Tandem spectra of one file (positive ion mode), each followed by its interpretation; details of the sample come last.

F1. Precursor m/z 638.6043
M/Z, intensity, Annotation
463.2594, 2, 
312.2947, 22, 
311.2928, 82, C20H39O2+
285.2761, 2, 
284.2655, 27, 
283.2611, 100, C18H35O2+
282.9676, 2, 
256.2310, 2, 
149.1336, 2, 
129.9892, 3, 
97.1012, 5, C7H13+
89.0589, 6, 
85.1000, 4, 
83.0829, 5, 
73.0260, 6, 
59.0476, 3, 
57.0694, 9, C4H9+
55.0513, 6, 
Call: Best ion formula, uncertain: C40H80NO4+. RT = 7.4 min

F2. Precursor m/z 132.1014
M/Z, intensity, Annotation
91.0513, 4, 
77.0392, 20, 
73.0284, 29, C3H5O2+
60.0800, 19, C3H10N+
58.0657, 100, C3H8N+
51.0237, 23, C4H3+
Call: Ion C6H14NO2+, likely [M+H]+ of C6H13NO2; structure open. RT = 7.4 min.
Structure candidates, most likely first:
Alanine betaine, CC(C(=O)[O-])[N+](C)(C)C as [M+H]+ (32%)
(2-methoxy-2-oxoethyl)-trimethylazanium, COC(=O)C[N+](C)(C)C as [M]+ (7%)
Beta-alanine betaine, C[N+](C)(C)CCC(=O)[O-] as [M+H]+ (4%)
(3-hydroxy-2-oxopropyl)-trimethylazanium, C[N+](C)(C)CC(=O)CO as [M]+ (4%)
none of these (53%)

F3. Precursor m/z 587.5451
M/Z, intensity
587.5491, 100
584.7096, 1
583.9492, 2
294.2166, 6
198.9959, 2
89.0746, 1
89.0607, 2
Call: Tentatively N-[2-(hexadecanoylamino)ethyl]octadecanamide, CCCCCCCCCCCCCCCCCC(=O)NCCNC(=O)CCCCCCCCCCCCCCC or a related isomer (C36H72N2O2, [M+Na]+). Another ion of the same compound would help confirm this. RT = 6.2 min

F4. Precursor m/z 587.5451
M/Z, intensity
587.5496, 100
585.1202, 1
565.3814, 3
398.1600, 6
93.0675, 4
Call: Composition C36H72N2NaO2+; not identified further. Another ion of the same compound would help confirm this. RT = 6.2 min

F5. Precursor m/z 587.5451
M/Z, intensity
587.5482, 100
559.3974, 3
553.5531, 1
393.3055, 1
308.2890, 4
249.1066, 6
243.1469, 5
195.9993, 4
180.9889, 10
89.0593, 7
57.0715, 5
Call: By mass alone: 89.0593 C4H9O2+, 57.0715 C4H9+. Possible markers: 89.0593 (polyethylene glycol unit). No confident formula. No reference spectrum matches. RT = 6.6 min

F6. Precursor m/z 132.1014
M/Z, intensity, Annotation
105.0671, 10, 
90.9507, 8, 
89.0376, 8, 
79.0178, 3, 
65.0365, 10, C5H5+
62.9825, 8, 
62.9251, 14, 
60.0779, 21, 
59.0700, 27, 
58.0641, 100, C3H8N+
51.0205, 10, 
Call: Composition C6H14NO2+; not identified further. This scan alone may not settle the call. RT = 6.2 min.
Structure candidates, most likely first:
Beta-alanine betaine, C[N+](C)(C)CCC(=O)[O-] as [M]+ (23%)
Alanine betaine, CC(C(=O)[O-])[N+](C)(C)C as [M+H]+ (6%)
(3-hydroxy-2-oxopropyl)-trimethylazanium, C[N+](C)(C)CC(=O)CO as [M]+ (5%)
(2-methoxy-2-oxoethyl)-trimethylazanium, COC(=O)C[N+](C)(C)C as [M]+ (4%)
none of these (62%)

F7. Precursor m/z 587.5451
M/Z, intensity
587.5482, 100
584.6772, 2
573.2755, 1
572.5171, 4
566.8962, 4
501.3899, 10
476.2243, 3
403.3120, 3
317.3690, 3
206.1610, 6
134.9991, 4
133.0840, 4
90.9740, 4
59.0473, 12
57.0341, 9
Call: By mass alone: 59.0473 C3H7O+, 57.0341 C3H5O+. No confident formula. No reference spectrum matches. RT = 7.3 min

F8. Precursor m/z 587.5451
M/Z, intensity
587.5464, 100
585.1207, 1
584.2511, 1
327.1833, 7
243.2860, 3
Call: Composition C36H72N2NaO2+; not identified further. Another ion of the same compound would help confirm this. RT = 6.3 min

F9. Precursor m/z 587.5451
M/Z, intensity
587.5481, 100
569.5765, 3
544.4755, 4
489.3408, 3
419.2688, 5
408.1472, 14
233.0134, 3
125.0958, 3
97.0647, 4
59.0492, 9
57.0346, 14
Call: By mass alone: 59.0492 C3H7O+, 57.0346 C3H5O+. No confident formula. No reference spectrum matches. RT = 6.7 min

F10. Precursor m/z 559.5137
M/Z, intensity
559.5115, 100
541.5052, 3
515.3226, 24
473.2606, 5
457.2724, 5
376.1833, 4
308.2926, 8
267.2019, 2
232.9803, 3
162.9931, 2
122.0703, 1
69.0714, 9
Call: Neutral losses: H2O to 541.5052. By mass alone: 69.0714 C5H9+. No confident formula. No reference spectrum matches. RT = 7.5 min

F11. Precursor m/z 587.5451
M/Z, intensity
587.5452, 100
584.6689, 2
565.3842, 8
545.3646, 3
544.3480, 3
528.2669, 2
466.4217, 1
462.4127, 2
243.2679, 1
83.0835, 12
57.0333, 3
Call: By mass alone: 83.0835 C6H11+, 57.0333 C3H5O+. No confident formula. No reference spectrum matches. RT = 6.5 min

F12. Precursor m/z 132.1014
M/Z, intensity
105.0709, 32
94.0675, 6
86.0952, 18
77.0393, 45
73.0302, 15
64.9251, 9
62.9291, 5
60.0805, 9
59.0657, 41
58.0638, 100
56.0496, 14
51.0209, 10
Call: Ion C6H14NO2+, likely [M+H]+ of C6H13NO2; structure open. Some main peaks are unassigned, so the spectrum may be mixed. RT = 6.3 min

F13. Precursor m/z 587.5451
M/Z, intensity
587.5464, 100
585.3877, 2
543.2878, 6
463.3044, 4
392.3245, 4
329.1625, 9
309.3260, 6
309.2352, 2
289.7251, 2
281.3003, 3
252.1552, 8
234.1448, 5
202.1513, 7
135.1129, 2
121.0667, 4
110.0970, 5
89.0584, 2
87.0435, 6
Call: By mass alone: 110.0970 C7H12N+, 89.0584 C4H9O2+, 87.0435 C4H7O2+. Possible markers: 89.0584 (polyethylene glycol unit). No confident formula. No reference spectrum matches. RT = 7.5 min

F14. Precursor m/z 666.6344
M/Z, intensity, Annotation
666.6335, 3, precursor
313.3004, 6, 
312.2997, 26, 
311.2945, 100, C20H39O2+
311.1842, 1, 
284.2711, 3, 
283.2627, 16, C18H35O2+
109.0987, 2, 
98.1012, 1, 
88.0493, 1, 
87.0424, 4, 
85.1024, 1, 
81.0699, 3, 
81.0307, 2, 
67.0517, 2, 
57.0709, 5, C4H9+
Call: Best ion formula, uncertain: C42H84NO4+. RT = 7.6 min.
Structure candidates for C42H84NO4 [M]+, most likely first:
dimethylbis[2-(octadecanoyloxy)ethyl]azanium, CCCCCCCCCCCCCCCCCC(=O)OCC[N+](C)(C)CCOC(=O)CCCCCCCCCCCCCCCCC (30%)
none of these (70%)

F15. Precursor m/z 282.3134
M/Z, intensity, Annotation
254.1308, 10, 
254.1020, 3, 
195.0867, 7, 
192.1009, 6, 
85.0977, 2, 
85.0483, 2, 
61.0123, 16, 
59.0674, 4, 
58.0654, 100, C3H8N+
57.0687, 16, C4H9+
Call: Composition C19H40N+; not identified further. This scan alone may not settle the call. RT = 6.5 min

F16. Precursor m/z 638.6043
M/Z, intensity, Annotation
312.2951, 29, 
311.2919, 91, C20H39O2+
310.3109, 4, 
285.2745, 4, C18H37O2+
284.2654, 43, 
284.1631, 4, 
283.2612, 100, C18H35O2+
255.2365, 9, 
111.1148, 4, C8H15+
93.0666, 6, 
89.0580, 11, 
87.0458, 5, 
85.0987, 7, 
83.0854, 4, 
73.0275, 4, C3H5O2+
71.0858, 7, C5H11+
67.0522, 7, C5H7+
57.0687, 7, C4H9+
Call: Best ion formula, uncertain: C40H80NO4+. RT = 7.2 min

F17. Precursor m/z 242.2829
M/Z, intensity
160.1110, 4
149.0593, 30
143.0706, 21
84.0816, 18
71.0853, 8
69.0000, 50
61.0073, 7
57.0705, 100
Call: Composition C16H36N+; not identified further. RT = 7.0 min

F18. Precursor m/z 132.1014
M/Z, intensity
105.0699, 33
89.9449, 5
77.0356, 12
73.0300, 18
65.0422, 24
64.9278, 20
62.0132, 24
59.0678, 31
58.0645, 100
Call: Ion C6H14NO2+, likely [M+H]+ of C6H13NO2; structure open. Some main peaks are unassigned, so the spectrum may be mixed. RT = 6.2 min

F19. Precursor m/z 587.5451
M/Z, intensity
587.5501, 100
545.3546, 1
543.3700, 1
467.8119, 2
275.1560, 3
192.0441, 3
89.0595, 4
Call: Best ion formula, uncertain: C36H72N2NaO2+. Another ion of the same compound would help confirm this. RT = 6.2 min

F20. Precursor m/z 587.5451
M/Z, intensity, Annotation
587.5496, 100, precursor
565.5445, 2, 
205.0892, 2, 
154.0887, 1, 
59.0502, 4, C3H7O+
Call: Tentatively N-[2-(hexadecanoylamino)ethyl]octadecanamide, CCCCCCCCCCCCCCCCCC(=O)NCCNC(=O)CCCCCCCCCCCCCCC or a related isomer (C36H72N2O2, [M+Na]+). Another ion of the same compound would help confirm this. RT = 6.1 min

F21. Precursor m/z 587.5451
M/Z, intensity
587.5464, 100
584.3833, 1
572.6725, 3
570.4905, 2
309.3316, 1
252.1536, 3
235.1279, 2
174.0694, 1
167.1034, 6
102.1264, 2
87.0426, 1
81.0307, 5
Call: By mass alone: 102.1264 C6H16N+, 87.0426 C4H7O2+. No confident formula. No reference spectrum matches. RT = 6.7 min

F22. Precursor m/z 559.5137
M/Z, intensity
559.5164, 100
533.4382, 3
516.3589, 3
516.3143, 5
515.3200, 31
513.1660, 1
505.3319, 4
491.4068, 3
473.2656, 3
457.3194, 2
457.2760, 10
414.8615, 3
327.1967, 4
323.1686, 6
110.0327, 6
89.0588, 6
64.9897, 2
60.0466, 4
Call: By mass alone: 110.0327 C4H4N3O+, 89.0588 C4H9O2+. Possible markers: 89.0588 (polyethylene glycol unit). No confident formula. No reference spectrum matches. RT = 6.1 min

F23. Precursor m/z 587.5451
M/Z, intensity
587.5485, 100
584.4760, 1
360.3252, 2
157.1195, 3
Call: Composition C36H72N2NaO2+; not identified further. Another ion of the same compound would help confirm this. RT = 6.1 min

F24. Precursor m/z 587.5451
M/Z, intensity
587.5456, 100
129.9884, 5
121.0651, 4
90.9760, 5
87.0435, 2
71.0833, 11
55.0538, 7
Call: By mass alone: 87.0435 C4H7O2+, 55.0538 C4H7+. No confident formula. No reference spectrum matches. RT = 6.6 min

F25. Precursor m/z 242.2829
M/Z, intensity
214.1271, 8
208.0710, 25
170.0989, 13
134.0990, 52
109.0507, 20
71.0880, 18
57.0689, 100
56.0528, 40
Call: Composition C16H36N+; not identified further. Some main peaks are unassigned, so the spectrum may be mixed. RT = 6.7 min

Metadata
The study covers: Scopulariopsis sp, Beauveria sp.
Instrument: 6545 Quadrupole Time-of-Flight
Study design: Extracts of many fungi co-isolated from a mullet fish gut were compared by GNPS molecular networking to find producers of scopularide lipodepsipeptides. The runs are extracts of different fungal isolates, with no replicated comparison groups.
Run details: strain: CMB-F333; extract: ethyl acetate; material: fungal culture extract
Data set: FISH LIBRARY Lipodepsipeptides
